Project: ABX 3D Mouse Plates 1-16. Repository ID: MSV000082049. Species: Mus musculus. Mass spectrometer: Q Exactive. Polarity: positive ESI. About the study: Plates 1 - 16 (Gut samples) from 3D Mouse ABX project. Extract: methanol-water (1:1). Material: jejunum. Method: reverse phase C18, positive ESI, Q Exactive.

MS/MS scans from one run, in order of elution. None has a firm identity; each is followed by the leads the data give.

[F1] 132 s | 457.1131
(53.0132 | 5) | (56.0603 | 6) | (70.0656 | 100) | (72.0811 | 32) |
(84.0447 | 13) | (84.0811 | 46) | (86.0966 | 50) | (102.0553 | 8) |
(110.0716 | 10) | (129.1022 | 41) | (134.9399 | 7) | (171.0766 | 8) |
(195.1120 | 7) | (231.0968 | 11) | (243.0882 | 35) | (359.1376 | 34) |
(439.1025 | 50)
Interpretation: [M+H]+ of C17H21N4O9P; best candidate, uncertain: flavin mononucleotide, Cc1cc2nc3c(O)nc(=O)nc-3n(CC(O)C(O)C(O)COP(=O)(O)O)c2cc1C. Class: Pteridines and derivatives. (p = 0.59).
Ranked candidates for C17H21N4O9P [M+H]+: flavin mononucleotide, Cc1cc2nc3c(O)nc(=O)nc-3n(CC(O)C(O)C(O)COP(=O)(O)O)c2cc1C (0.59); Cc1cc2nc3c(=O)[nH]c(=O)nc-3n(CC(O)C(OP(=O)(O)O)C(O)CO)c2cc1C (0.14); Cc1cc2nc3c(=O)[nH]c(=O)nc-3n(CC(O)C(O)C(CO)OP(=O)(O)O)c2cc1C (0.09); Cc1ccc2c(nc3c(=O)[nH]c(=O)nc-3n2CC(O)C(O)C(O)COP(=O)(O)O)c1C (0.06); Cc1cc2nc3c(=O)n(P(=O)(O)O)c(=O)nc-3n(CC(O)C(O)C(O)CO)c2cc1C (0.05); none of these (0.07)

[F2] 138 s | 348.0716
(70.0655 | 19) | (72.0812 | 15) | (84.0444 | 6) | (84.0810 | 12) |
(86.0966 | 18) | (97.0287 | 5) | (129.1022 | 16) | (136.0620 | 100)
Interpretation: [M+H]+ of C10H14N5O7P; probably adenosine 5'-monophosphate, Nc1ncnc2c1ncn2C1OC(COP(=O)(O)O)C(O)C1O or a near isomer. Class: Purine nucleotides. (p = 0.88).
Ranked candidates for C10H14N5O7P [M+H]+: adenosine 5'-monophosphate, Nc1ncnc2c1ncn2C1OC(COP(=O)(O)O)C(O)C1O (0.39); 2'-Adenylic acid, Nc1ncnc2c1ncn2C1OC(CO)C(O)C1OP(=O)(O)O (0.03); none of these (0.58)

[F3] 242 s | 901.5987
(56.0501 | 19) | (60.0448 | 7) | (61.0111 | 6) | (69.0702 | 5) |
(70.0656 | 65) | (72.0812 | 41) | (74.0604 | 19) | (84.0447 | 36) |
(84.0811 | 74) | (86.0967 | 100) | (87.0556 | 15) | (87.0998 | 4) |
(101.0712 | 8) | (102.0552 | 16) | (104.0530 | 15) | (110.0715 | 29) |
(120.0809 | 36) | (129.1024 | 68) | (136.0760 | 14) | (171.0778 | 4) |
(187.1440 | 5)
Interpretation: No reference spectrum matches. No formula scored well. By mass alone: 129.1024 C6H13N2O+, 86.0967 C5H12N+, 84.0811 C5H10N+. Often a marker: 86.0967 (leucine or isoleucine immonium), 84.0811 (lysine or pipecolate immonium); isomers are possible.

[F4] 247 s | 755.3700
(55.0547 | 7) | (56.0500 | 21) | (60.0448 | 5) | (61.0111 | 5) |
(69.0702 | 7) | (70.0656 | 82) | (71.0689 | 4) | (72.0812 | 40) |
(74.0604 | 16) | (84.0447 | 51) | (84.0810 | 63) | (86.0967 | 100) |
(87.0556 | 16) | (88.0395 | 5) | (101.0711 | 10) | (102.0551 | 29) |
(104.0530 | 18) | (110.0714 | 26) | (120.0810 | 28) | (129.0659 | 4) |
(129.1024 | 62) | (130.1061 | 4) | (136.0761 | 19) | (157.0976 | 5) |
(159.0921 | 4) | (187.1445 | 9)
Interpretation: Best ion formula, uncertain: C34H55N6O11S+. (p = 0.88)

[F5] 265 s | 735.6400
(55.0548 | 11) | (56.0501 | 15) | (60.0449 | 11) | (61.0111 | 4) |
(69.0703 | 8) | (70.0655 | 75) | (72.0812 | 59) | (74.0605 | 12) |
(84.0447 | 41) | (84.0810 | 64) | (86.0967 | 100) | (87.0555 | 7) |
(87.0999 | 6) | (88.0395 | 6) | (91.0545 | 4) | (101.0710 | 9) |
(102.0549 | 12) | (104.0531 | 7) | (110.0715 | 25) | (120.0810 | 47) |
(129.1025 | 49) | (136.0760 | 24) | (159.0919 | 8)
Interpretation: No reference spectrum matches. Formula candidates: C48H83N2O3+, score 0.22. By mass alone: 86.0967 C5H12N+, 84.0810 C5H10N+, 70.0655 C4H8N+. Often a marker: 86.0967 (leucine or isoleucine immonium), 84.0810 (lysine or pipecolate immonium), 70.0655 (proline immonium); isomers are possible.

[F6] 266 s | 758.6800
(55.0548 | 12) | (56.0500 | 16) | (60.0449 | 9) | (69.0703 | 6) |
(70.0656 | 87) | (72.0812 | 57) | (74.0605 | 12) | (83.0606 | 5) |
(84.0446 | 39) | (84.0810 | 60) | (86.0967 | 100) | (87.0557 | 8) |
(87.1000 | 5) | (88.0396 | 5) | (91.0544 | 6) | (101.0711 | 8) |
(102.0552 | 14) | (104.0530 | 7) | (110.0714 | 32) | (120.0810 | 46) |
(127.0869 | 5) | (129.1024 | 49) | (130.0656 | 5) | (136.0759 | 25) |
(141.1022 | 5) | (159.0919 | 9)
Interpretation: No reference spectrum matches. Formula candidates: C44H92N3O4S+, score 0.20. By mass alone: 86.0967 C5H12N+, 84.0810 C5H10N+, 70.0656 C4H8N+. Often a marker: 86.0967 (leucine or isoleucine immonium), 84.0810 (lysine or pipecolate immonium), 70.0656 (proline immonium); isomers are possible.

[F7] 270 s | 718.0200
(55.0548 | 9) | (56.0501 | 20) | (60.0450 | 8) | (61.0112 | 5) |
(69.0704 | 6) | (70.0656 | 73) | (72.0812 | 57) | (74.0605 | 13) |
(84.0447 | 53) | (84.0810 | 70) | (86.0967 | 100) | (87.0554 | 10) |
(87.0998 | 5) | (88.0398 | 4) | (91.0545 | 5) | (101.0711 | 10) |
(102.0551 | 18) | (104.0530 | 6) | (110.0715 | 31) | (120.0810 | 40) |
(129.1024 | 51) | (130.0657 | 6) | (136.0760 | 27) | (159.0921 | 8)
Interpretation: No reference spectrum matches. No formula scored well. By mass alone: 86.0967 C5H12N+, 84.0810 C5H10N+, 70.0656 C4H8N+. Often a marker: 86.0967 (leucine or isoleucine immonium), 84.0810 (lysine or pipecolate immonium), 70.0656 (proline immonium); isomers are possible.

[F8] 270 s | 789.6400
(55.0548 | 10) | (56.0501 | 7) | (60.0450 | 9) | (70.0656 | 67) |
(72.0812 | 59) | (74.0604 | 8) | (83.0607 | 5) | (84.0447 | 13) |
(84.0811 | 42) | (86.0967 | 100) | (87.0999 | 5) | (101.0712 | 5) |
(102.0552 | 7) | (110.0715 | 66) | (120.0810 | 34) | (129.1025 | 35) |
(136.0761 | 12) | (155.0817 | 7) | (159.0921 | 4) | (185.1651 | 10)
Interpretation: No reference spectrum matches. No formula scored well. By mass alone: 110.0715 C5H8N3+, 86.0967 C5H12N+, 70.0656 C4H8N+. Often a marker: 110.0715 (histidine immonium), 86.0967 (leucine or isoleucine immonium), 70.0656 (proline immonium); isomers are possible.

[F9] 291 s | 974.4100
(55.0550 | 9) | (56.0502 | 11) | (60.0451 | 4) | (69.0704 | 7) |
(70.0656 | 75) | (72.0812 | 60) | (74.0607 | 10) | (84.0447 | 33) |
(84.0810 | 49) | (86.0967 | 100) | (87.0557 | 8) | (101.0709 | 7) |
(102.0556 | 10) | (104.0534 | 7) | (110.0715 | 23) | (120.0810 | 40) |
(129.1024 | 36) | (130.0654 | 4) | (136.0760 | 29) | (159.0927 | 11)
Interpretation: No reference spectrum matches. No formula scored well. By mass alone: 86.0967 C5H12N+, 72.0812 C4H10N+, 70.0656 C4H8N+. Often a marker: 86.0967 (leucine or isoleucine immonium), 70.0656 (proline immonium); isomers are possible.

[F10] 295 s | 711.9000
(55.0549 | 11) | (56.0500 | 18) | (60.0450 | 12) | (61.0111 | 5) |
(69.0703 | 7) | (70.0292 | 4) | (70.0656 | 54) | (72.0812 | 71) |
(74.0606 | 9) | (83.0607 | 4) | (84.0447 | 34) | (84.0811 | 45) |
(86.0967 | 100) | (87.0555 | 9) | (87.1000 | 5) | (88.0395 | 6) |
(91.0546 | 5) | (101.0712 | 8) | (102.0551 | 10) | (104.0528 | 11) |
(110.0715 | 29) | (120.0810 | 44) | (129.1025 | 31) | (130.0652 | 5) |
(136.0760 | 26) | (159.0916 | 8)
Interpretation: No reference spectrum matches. No formula scored well. By mass alone: 86.0967 C5H12N+, 72.0812 C4H10N+, 70.0656 C4H8N+. Often a marker: 86.0967 (leucine or isoleucine immonium), 70.0656 (proline immonium); isomers are possible.

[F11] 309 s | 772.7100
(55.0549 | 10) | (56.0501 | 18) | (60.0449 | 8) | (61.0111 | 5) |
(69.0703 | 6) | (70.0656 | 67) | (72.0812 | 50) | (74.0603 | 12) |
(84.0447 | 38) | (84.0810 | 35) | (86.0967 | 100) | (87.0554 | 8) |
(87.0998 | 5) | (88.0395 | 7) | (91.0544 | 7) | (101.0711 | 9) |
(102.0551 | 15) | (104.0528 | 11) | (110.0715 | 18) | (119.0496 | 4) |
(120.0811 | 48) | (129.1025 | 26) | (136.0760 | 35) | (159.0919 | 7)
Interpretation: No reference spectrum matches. No formula scored well. By mass alone: 86.0967 C5H12N+, 72.0812 C4H10N+, 70.0656 C4H8N+. Often a marker: 86.0967 (leucine or isoleucine immonium), 70.0656 (proline immonium); isomers are possible.

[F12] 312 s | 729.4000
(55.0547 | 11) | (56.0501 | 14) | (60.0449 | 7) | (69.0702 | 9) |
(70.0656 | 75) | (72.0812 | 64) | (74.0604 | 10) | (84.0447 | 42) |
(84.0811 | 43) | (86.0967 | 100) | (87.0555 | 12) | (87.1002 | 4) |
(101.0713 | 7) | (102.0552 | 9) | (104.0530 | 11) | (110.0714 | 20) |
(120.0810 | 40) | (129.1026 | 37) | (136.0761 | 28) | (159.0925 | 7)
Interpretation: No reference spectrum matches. No formula scored well. By mass alone: 86.0967 C5H12N+, 72.0812 C4H10N+, 70.0656 C4H8N+. Often a marker: 86.0967 (leucine or isoleucine immonium), 70.0656 (proline immonium); isomers are possible.

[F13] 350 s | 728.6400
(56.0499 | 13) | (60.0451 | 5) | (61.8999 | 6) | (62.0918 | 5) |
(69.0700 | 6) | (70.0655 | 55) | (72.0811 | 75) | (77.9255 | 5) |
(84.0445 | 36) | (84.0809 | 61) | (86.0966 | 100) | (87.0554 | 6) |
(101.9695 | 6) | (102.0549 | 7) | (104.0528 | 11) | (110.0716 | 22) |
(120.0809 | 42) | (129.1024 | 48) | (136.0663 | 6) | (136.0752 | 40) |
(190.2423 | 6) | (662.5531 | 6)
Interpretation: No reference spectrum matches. No formula scored well. By mass alone: 86.0966 C5H12N+, 84.0809 C5H10N+, 72.0811 C4H10N+. Often a marker: 86.0966 (leucine or isoleucine immonium), 84.0809 (lysine or pipecolate immonium); isomers are possible.

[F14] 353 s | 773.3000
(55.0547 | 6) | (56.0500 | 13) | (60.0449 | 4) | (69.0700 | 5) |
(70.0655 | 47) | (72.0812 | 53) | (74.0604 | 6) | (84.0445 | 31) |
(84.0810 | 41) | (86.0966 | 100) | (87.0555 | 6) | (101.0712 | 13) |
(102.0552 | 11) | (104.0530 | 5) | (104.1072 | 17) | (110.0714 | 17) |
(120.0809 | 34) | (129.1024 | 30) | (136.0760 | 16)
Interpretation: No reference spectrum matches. No formula scored well. By mass alone: 86.0966 C5H12N+, 72.0812 C4H10N+, 70.0655 C4H8N+. Often a marker: 70.0655 (proline immonium); isomers are possible.

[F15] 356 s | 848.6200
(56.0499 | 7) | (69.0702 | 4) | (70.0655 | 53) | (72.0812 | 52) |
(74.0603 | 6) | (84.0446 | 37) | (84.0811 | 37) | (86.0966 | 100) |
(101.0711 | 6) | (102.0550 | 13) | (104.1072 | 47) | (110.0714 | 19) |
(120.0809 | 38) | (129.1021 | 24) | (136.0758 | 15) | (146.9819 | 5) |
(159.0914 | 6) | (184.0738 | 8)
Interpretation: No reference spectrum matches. No formula scored well. By mass alone: 86.0966 C5H12N+, 72.0812 C4H10N+, 70.0655 C4H8N+. Often a marker: 70.0655 (proline immonium); isomers are possible.

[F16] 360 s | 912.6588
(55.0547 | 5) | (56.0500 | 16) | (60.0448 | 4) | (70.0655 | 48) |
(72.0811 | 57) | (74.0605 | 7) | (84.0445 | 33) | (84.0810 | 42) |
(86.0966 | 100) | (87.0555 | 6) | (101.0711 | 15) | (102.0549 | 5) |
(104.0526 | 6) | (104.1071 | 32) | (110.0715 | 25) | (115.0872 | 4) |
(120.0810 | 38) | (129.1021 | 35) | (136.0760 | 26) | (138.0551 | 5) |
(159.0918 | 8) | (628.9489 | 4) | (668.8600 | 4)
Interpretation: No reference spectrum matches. No formula scored well. By mass alone: 86.0966 C5H12N+, 72.0811 C4H10N+, 70.0655 C4H8N+. Often a marker: 86.0966 (leucine or isoleucine immonium), 70.0655 (proline immonium); isomers are possible.

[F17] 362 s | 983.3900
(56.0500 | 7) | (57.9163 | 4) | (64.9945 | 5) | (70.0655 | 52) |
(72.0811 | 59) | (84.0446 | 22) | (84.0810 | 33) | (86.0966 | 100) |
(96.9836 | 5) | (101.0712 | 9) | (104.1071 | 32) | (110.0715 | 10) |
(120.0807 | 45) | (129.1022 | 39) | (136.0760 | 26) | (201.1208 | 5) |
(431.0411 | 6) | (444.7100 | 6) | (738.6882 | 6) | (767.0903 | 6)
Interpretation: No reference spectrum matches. No formula scored well. By mass alone: 86.0966 C5H12N+, 72.0811 C4H10N+, 70.0655 C4H8N+. Often a marker: 86.0966 (leucine or isoleucine immonium), 70.0655 (proline immonium); isomers are possible.

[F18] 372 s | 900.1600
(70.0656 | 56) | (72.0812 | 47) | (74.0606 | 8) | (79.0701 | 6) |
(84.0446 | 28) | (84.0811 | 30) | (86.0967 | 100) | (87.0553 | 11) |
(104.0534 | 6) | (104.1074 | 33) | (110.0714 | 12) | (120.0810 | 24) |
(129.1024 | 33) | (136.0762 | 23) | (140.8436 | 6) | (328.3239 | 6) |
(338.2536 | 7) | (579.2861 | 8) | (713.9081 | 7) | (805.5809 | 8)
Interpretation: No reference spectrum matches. No formula scored well. By mass alone: 86.0967 C5H12N+, 72.0812 C4H10N+, 70.0656 C4H8N+. Often a marker: 86.0967 (leucine or isoleucine immonium), 70.0656 (proline immonium); isomers are possible.

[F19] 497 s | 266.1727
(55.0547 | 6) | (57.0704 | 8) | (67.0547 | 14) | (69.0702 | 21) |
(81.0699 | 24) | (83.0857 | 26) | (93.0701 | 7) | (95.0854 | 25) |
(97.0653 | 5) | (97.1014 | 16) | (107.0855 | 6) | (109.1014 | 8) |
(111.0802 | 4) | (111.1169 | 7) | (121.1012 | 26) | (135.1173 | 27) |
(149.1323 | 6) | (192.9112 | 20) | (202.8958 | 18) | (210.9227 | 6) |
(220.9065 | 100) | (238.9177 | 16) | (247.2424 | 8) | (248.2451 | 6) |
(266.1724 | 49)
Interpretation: Reads as inorganic or metal-containing ion. This scan alone may not settle the call. (p = 0.78)

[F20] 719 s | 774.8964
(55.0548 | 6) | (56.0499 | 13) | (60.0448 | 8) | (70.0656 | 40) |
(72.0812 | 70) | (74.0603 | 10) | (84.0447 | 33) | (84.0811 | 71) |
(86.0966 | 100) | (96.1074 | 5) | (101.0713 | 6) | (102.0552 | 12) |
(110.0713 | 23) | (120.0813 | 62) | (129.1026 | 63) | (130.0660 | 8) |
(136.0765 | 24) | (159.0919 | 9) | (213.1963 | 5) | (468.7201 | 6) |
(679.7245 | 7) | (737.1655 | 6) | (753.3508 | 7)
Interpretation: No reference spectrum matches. No formula scored well. By mass alone: 86.0966 C5H12N+, 84.0811 C5H10N+, 72.0812 C4H10N+. Often a marker: 86.0966 (leucine or isoleucine immonium), 84.0811 (lysine or pipecolate immonium); isomers are possible.
